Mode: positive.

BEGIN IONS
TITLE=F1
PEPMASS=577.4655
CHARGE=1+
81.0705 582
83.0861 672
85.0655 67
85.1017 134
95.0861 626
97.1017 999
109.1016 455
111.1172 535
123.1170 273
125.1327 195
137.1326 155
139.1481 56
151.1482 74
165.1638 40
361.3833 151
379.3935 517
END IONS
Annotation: [M+H]+ of C32H64O8; a weak lead is CC(O)CCCCCCCCCCCCCCCCCCCCCC(O)CCOC1OC(CO)C(O)C(O)C1O or something close to it. Class: Fatty Acyls. It comes off at 5.7 min.
Peak formulas, by exact mass: 81.0705 C6H9+ | 83.0861 C6H11+ | 85.0655 C5H9O+ | 85.1017 C6H13+ | 95.0861 C7H11+ | 97.1017 C7H13+ | 109.1016 C8H13+ | 111.1172 C8H15+ | 123.1170 C9H15+ | 125.1327 C9H17+ | 137.1326 C10H17+ | 139.1481 C10H19+ | 151.1482 C11H19+ | 165.1638 C12H21+ | 379.3935 C26H51O+
Structure candidates for C32H64O8 [M+H]+, most likely first: CC(O)CCCCCCCCCCCCCCCCCCCCCC(O)CCOC1OC(CO)C(O)C(O)C1O: 53% | not listed: 47%

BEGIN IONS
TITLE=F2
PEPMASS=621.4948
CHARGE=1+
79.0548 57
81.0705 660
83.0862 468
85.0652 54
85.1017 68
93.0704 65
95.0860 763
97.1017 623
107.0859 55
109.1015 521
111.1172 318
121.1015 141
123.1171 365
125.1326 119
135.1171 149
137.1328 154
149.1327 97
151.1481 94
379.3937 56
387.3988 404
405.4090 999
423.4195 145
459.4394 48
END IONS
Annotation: The ion is C34H69O9+. Class: Fatty Acyls. It comes off at 5.8 min.
Peak formulas, by exact mass: 79.0548 C6H7+ | 81.0705 C6H9+ | 83.0862 C6H11+ | 85.0652 C5H9O+ | 85.1017 C6H13+ | 93.0704 C7H9+ | 95.0860 C7H11+ | 97.1017 C7H13+ | 107.0859 C8H11+ | 109.1015 C8H13+ | 111.1172 C8H15+ | 121.1015 C9H13+ | 123.1171 C9H15+ | 125.1326 C9H17+ | 135.1171 C10H15+ | 137.1328 C10H17+ | 149.1327 C11H17+ | 151.1481 C11H19+ | 379.3937 C26H51O+ | 423.4195 C28H55O2+

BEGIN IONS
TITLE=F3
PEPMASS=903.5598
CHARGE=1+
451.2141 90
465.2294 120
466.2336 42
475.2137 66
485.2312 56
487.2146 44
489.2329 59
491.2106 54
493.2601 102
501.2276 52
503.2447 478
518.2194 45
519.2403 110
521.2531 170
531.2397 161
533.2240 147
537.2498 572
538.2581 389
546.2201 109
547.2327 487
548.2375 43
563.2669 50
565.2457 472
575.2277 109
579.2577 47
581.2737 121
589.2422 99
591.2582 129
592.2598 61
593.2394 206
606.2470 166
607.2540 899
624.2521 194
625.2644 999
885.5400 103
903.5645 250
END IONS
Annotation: Likely formula C55H74N4O7 ([M+H]+, ion C55H75N4O7+). It comes off at 5.8 min.
Peak formulas, by exact mass: 451.2141 C28H27N4O2+ | 487.2146 C31H27N4O2+ | 489.2329 C36H29N2+ | 518.2194 C30H32NO7+ | 537.2498 C32H33N4O4+ | 547.2327 C30H33N3O7+• | 563.2669 C34H35N4O4+ | 565.2457 C33H33N4O5+ | 593.2394 C34H33N4O6+ | 606.2470 C35H34N4O6+• | 607.2540 C35H35N4O6+ | 903.5645 precursor
Structure candidates for C55H74N4O7 [M+H]+, most likely first: C=Cc1c(C)c2cc3nc(c4c5nc(cc6[nH]c(cc1[nH]2)c(C)c6CC)C(C)=C5C(=O)OC4(O)C(=O)OC)C(CCC(=O)OCC=C(C)CCCC(C)CCCC(C)CCCC(C)C)C3C: 36% | not listed: 64%

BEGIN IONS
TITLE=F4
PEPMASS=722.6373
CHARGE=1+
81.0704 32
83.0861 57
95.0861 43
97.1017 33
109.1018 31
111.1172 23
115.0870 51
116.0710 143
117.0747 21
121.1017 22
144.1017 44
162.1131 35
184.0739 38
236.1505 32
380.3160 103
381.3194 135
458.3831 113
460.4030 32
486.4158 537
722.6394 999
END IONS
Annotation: Fragments with one fitting formula: 162.1131 C7H16NO3+, 116.0710 C5H10NO2+, 115.0870 C5H11N2O+, 109.1018 C8H13+, 97.1017 C7H13+, 95.0861 C7H11+, 83.0861 C6H11+, 81.0704 C6H9+. It comes off at 5.8 min.

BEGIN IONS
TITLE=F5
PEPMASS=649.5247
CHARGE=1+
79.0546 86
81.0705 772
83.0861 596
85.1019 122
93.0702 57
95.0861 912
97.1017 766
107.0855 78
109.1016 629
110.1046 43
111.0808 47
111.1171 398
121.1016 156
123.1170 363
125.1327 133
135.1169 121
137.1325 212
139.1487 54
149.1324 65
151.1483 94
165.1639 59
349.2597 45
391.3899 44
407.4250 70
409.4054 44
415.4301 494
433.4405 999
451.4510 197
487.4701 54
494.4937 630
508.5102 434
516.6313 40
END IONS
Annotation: The ion is C36H73O9+. It comes off at 5.8 min.
Peak formulas, by exact mass: 79.0546 C6H7+ | 81.0705 C6H9+ | 83.0861 C6H11+ | 85.1019 C6H13+ | 93.0702 C7H9+ | 95.0861 C7H11+ | 97.1017 C7H13+ | 107.0855 C8H11+ | 109.1016 C8H13+ | 111.0808 C7H11O+ | 111.1171 C8H15+ | 121.1016 C9H13+ | 123.1170 C9H15+ | 125.1327 C9H17+ | 135.1169 C10H15+ | 137.1325 C10H17+ | 139.1487 C10H19+ | 149.1324 C11H17+ | 151.1483 C11H19+ | 165.1639 C12H21+ | 349.2597 C18H37O6+ | 407.4250 C28H55O+ | 409.4054 C27H53O2+ | 451.4510 C30H59O2+

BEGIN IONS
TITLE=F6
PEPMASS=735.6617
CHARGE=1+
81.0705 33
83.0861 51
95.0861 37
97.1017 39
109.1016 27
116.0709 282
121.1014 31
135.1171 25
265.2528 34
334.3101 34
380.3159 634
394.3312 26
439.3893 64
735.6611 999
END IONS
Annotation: Fragments with one fitting formula: 116.0709 C5H10NO2+, 97.1017 C7H13+, 95.0861 C7H11+, 83.0861 C6H11+, 81.0705 C6H9+. Formula candidates: C45H87N2O5+ (score 0.39, explains 100%). It comes off at 6.0 min.

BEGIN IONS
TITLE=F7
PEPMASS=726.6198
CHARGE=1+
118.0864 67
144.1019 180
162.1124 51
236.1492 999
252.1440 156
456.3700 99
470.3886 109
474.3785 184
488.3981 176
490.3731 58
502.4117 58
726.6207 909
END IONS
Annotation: Fragments with one fitting formula: 162.1124 C7H16NO3+, 144.1019 C7H14NO2+, 118.0864 C5H12NO2+. It comes off at 6.1 min.

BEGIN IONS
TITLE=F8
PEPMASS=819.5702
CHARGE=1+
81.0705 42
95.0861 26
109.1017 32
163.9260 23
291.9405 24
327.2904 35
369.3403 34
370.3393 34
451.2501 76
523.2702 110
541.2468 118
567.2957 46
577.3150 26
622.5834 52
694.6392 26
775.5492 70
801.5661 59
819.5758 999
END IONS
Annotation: Fragments with one fitting formula: 109.1017 C8H13+, 95.0861 C7H11+, 81.0705 C6H9+. It comes off at 6.1 min.

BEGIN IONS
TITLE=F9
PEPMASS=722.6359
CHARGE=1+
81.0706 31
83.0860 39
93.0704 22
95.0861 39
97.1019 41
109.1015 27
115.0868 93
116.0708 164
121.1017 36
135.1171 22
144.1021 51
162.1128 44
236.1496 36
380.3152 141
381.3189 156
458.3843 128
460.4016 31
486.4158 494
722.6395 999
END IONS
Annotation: Fragments with one fitting formula: 162.1128 C7H16NO3+, 144.1021 C7H14NO2+, 121.1017 C9H13+, 116.0708 C5H10NO2+, 115.0868 C5H11N2O+, 109.1015 C8H13+, 97.1019 C7H13+, 95.0861 C7H11+, 83.0860 C6H11+, 81.0706 C6H9+. It comes off at 6.2 min.

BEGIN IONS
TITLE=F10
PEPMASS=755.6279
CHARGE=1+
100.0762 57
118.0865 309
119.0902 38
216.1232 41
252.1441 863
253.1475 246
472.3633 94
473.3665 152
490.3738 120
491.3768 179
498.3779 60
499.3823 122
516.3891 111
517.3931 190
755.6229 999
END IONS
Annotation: Fragments with one fitting formula: 118.0865 C5H12NO2+, 100.0762 C5H10NO+. It comes off at 6.5 min.

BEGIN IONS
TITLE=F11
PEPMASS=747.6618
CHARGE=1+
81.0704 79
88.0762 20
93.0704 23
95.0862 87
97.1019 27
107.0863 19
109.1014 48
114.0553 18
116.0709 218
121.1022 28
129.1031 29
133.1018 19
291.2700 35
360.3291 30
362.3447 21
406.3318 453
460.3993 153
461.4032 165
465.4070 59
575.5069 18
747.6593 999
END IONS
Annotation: Fragments with one fitting formula: 116.0709 C5H10NO2+, 109.1014 C8H13+, 97.1019 C7H13+, 95.0862 C7H11+, 93.0704 C7H9+, 81.0704 C6H9+. It comes off at 6.8 min.

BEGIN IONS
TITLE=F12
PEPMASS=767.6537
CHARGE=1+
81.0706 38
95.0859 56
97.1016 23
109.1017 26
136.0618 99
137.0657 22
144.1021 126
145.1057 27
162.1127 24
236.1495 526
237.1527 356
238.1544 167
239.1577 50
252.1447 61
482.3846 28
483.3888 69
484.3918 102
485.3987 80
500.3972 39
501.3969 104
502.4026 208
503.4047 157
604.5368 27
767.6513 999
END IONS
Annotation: Ion formula probably C45H87N2O7+. This ion alone may not settle the call. It comes off at 7.0 min.

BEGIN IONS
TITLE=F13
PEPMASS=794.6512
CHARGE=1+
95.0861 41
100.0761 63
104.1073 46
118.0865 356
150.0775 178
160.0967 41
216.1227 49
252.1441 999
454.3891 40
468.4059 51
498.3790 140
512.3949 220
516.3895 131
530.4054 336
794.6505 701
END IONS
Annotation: Ion formula probably C47H88NO8+. It comes off at 7.0 min.
Peak formulas, by exact mass: 95.0861 C7H11+ | 100.0761 C5H10NO+ | 104.1073 C5H14NO+ | 118.0865 C5H12NO2+ | 160.0967 C7H14NO3+ | 216.1227 C10H18NO4+ | 252.1441 C10H22NO6+ | 454.3891 C27H52NO4+ | 468.4059 C28H54NO4+ | 498.3790 C28H52NO6+ | 512.3949 C29H54NO6+ | 516.3895 C28H54NO7+ | 530.4054 C29H56NO7+ | 794.6505 precursor

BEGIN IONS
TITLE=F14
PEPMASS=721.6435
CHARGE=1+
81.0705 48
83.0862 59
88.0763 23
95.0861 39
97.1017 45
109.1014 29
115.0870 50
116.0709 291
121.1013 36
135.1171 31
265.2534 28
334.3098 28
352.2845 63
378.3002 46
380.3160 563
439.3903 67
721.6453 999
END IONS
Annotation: Fragments with one fitting formula: 135.1171 C10H15+, 121.1013 C9H13+, 116.0709 C5H10NO2+, 115.0870 C5H11N2O+, 109.1014 C8H13+, 97.1017 C7H13+, 95.0861 C7H11+, 83.0862 C6H11+, 81.0705 C6H9+. Formula candidates: C44H85N2O5+ (score 0.21, explains 92%). It comes off at 7.1 min.

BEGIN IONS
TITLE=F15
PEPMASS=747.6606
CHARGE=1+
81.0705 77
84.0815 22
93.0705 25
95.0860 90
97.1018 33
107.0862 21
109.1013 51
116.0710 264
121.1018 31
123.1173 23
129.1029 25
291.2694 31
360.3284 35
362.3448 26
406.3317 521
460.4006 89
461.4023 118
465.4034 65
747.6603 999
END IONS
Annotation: Formula candidates: C46H87N2O5+ (score 0.72, explains 78%). Under C46H87N2O5+: fragment formulas: 460.4006 C26H54NO5+, 406.3317 C25H44NO3+, 291.2694 C20H35O+, 129.1029 C6H13N2O+, 123.1173 C9H15+, 121.1018 C9H13+, 116.0710 C5H10NO2+, 109.1013 C8H13+, 107.0862 C8H11+, 97.1018 C7H13+, 95.0860 C7H11+, 93.0705 C7H9+, 84.0815 C5H10N+, 81.0705 C6H9+. It comes off at 7.2 min.

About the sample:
MS platform: Q Exactive
Sample: run type: blank
Project: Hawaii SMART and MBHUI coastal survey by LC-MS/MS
Tags: DOM, Hawaii, Non-targeted LC-MS/MS
